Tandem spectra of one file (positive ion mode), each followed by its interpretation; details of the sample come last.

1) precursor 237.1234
84.0716 15
88.0394 7 C3H6NO2+
103.0579 21
105.0690 8 C8H9+
107.0531 7
110.0706 9
110.9962 7
118.0687 24
120.0814 100 C8H10N+
130.0884 16
145.0746 7
146.0970 13 C10H12N+
147.0503 9
148.0442 8
150.0532 7
162.0591 11
172.1099 7
206.9358 8
-> Ion C12H17N2O3+, likely [M+H]+ of C12H16N2O3; structure open. Estimated probability 0.74. Eluted at 0.6 min.

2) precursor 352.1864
107.0476 7
120.0815 20 C8H10N+
130.0502 10 C5H8NO3+
136.0759 100 C8H10NO+
137.0771 10
142.0681 7
146.0602 8 C9H8NO+
147.0446 14 C9H7O2+
162.0893 11
166.0457 10 C3H8N3O5+
174.0578 8
177.0349 8
187.1073 10 C8H15N2O3+
189.1254 8
205.1428 8 C10H21O4+
221.1293 8 C12H17N2O2+
222.0791 12 C14H10N2O+•
279.0983 8 C13H15N2O5+
-> Best ion formula, uncertain: C17H26N3O5+. Estimated probability 0.55. Eluted at 0.6 min.
Possible structures for C17H25N3O5 [M+H]+ (probability): Tyr-Ala-Val, CC(NC(=O)C(N)Cc1ccc(O)cc1)C(=O)NC(C(=O)O)C(C)C (15%); Tyr-Leu-Gly, CC(C)CC(NC(=O)C(N)Cc1ccc(O)cc1)C(=O)NCC(=O)O (6%); Tyr-Val-Ala, CC(NC(=O)C(NC(=O)C(N)Cc1ccc(O)cc1)C(C)C)C(=O)O (4%); other (75%)

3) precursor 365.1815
101.0612 9
103.0562 12
120.0803 100 C8H10N+
121.0856 15
124.1163 6
136.0459 7
169.0906 7
169.1314 6
177.1015 17 C10H13N2O+
180.1065 6
183.1494 8 C10H19N2O+
188.0711 9 C11H10NO2+
194.0946 6
217.1288 6
219.1100 6
226.1041 6
237.1208 9
299.1215 7
-> Ion C17H25N4O5+, likely [M+H]+ of C17H24N4O5; structure open. This scan alone may not settle the call. Estimated probability 0.79. Eluted at 1.3 min.

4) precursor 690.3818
133.0589 15
136.0770 14
183.1501 92 C10H19N2O+
184.1504 24
204.0992 28 C8H10N7+
211.1424 58 C9H17N5O+•
213.1194 22 C5H17N4O5+
249.1574 29
277.1529 64
278.1327 15
282.1816 89 C14H24N3O3+
374.2090 34
397.2090 27 C18H29N4O6+
414.2333 100
415.2341 18
445.2422 14
558.3300 17 C29H44N5O6+
622.0398 34
-> Best ion formula, uncertain: C33H52N7O9+. Estimated probability 0.79. Eluted at 3.1 min.

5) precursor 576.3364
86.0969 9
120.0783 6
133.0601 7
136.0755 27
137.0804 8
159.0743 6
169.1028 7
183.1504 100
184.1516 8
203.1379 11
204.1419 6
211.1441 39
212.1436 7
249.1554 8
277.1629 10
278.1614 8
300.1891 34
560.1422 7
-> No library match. Formula: undetermined. Fragments with one fitting formula: 136.0755 C8H10NO+, 86.0969 C5H12N+. Eluted at 3.3 min.

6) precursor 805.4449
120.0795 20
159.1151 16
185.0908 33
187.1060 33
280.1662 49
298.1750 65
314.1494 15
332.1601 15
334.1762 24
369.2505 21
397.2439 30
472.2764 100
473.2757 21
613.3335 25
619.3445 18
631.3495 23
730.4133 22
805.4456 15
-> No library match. Formula: undetermined. Losses from the precursor: C2H5NO2 to 730.4133. Eluted at 3.8 min.

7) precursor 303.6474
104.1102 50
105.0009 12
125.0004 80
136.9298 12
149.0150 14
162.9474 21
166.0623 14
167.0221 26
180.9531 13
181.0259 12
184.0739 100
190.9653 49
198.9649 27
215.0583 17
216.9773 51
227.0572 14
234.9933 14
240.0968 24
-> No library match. Formula: undetermined. Eluted at 6.3 min.

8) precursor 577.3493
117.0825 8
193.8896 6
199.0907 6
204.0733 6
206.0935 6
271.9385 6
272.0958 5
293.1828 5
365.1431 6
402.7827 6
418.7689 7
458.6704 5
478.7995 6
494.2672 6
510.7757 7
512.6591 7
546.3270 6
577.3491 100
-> Best ion formula, uncertain: C34H50NaO6+. This ion alone may not settle the call. Eluted at 8.6 min.

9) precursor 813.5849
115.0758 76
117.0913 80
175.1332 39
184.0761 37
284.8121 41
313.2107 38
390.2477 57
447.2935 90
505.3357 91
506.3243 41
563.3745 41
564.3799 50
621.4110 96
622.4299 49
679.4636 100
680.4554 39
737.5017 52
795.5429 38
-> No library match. Formula: undetermined. Fragments with one fitting formula: 117.0913 C6H13O2+, 115.0758 C6H11O2+. Eluted at 9.3 min.

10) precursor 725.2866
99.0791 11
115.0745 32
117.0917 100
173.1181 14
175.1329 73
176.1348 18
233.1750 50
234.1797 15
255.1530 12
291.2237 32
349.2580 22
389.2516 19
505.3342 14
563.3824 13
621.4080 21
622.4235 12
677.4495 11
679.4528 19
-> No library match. Formula: undetermined. Fragments with one fitting formula: 173.1181 C9H17O3+, 117.0917 C6H13O2+. Eluted at 9.4 min.

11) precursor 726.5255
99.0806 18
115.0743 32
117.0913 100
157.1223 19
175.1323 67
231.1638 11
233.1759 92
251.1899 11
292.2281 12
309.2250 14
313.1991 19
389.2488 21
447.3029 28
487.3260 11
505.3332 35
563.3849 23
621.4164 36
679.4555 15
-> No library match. Formula: undetermined. Fragments with one fitting formula: 157.1223 C9H17O2+, 117.0913 C6H13O2+, 99.0806 C6H11O+. Eluted at 9.6 min.

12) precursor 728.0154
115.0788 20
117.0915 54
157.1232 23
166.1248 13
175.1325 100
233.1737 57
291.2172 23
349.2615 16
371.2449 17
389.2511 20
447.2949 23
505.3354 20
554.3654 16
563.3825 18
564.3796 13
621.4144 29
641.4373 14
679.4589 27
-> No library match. Formula: undetermined. Fragments with one fitting formula: 117.0915 C6H13O2+. Eluted at 9.6 min.

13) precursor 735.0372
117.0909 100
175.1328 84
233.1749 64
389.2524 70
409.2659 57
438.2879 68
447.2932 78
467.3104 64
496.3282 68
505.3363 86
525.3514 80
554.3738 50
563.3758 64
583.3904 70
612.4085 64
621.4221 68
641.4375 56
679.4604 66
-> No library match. Formula: undetermined. Fragments with one fitting formula: 117.0909 C6H13O2+. Eluted at 9.6 min.

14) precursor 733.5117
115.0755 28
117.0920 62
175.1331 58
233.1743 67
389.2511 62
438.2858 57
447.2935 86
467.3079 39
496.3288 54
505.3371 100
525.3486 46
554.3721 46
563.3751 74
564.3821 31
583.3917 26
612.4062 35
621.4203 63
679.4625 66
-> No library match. Formula: undetermined. Fragments with one fitting formula: 115.0755 C6H11O2+. Eluted at 9.7 min.

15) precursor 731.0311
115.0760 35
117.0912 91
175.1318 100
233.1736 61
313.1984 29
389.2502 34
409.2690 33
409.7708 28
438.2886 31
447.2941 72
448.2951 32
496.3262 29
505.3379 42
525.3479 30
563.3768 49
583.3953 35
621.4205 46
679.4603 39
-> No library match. Formula: undetermined. Fragments with one fitting formula: 117.0912 C6H13O2+, 115.0760 C6H11O2+. Eluted at 9.7 min.

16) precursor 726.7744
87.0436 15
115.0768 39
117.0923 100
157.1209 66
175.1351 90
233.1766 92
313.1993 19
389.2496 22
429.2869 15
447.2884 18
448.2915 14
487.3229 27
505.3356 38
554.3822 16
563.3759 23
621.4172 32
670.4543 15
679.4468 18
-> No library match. Formula: undetermined. Fragments with one fitting formula: 87.0436 C4H7O2+. Eluted at 9.8 min.

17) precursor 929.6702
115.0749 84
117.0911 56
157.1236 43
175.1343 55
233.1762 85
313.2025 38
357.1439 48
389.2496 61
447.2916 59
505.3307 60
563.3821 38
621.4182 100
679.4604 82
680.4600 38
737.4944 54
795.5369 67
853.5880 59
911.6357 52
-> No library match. Formula: undetermined. Fragments with one fitting formula: 117.0911 C6H13O2+. Eluted at 10.0 min.

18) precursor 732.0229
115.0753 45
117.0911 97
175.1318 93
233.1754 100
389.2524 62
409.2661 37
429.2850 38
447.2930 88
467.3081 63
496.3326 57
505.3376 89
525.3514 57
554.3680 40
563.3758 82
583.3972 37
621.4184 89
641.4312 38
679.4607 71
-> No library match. Formula: undetermined. Fragments with one fitting formula: 117.0911 C6H13O2+, 115.0753 C6H11O2+. Eluted at 10.1 min.

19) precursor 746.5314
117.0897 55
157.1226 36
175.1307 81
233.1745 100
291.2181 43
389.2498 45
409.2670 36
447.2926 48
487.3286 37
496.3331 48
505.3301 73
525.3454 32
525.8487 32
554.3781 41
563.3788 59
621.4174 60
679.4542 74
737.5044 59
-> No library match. Formula: undetermined. Fragments with one fitting formula: 157.1226 C9H17O2+. Eluted at 10.4 min.

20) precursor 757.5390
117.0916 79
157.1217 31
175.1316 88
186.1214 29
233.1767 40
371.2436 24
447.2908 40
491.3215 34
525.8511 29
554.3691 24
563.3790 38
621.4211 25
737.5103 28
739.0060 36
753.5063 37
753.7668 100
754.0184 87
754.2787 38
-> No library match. Formula: undetermined. Fragments with one fitting formula: 117.0916 C6H13O2+. Eluted at 10.4 min.

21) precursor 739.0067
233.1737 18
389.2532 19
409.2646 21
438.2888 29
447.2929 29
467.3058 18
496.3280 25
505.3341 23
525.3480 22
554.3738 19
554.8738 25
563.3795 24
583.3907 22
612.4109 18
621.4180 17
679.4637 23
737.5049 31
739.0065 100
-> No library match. Formula: undetermined. Eluted at 10.5 min.

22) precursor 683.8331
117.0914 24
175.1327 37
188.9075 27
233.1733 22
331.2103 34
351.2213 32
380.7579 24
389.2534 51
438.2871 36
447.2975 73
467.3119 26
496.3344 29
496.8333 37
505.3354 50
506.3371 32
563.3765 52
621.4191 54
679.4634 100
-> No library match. Formula: undetermined. Fragments with one fitting formula: 117.0914 C6H13O2+. Eluted at 10.5 min.

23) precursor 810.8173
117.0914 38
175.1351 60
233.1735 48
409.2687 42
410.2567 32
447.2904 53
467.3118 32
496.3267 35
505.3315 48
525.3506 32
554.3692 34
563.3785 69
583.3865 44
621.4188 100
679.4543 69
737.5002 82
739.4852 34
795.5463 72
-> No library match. Formula: undetermined. Fragments with one fitting formula: 117.0914 C6H13O2+. Eluted at 10.5 min.

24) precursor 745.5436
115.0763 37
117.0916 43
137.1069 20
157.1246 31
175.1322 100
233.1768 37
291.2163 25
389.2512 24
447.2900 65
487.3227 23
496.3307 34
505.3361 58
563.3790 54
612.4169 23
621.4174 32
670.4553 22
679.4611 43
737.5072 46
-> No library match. Formula: undetermined. Fragments with one fitting formula: 137.1069 C8H13N2+, 117.0916 C6H13O2+. Eluted at 10.5 min.

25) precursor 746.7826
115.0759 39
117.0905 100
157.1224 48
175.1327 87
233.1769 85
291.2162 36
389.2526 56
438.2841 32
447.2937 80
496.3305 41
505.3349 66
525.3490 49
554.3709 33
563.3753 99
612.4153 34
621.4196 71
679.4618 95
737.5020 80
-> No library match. Formula: undetermined. Fragments with one fitting formula: 157.1224 C9H17O2+, 115.0759 C6H11O2+. Eluted at 10.9 min.

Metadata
Sample origin: Mus musculus
Instrument: impact
Run details: extract: methanol-water (1:1); material: caecum tissue; health: healthy; method: C18 RP-UHPLC, Bruker Maxis Impact, positive ESI
Project: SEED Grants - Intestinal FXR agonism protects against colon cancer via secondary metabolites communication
Keywords: SEED Grants, Mouse, GNPS, Metabolomics
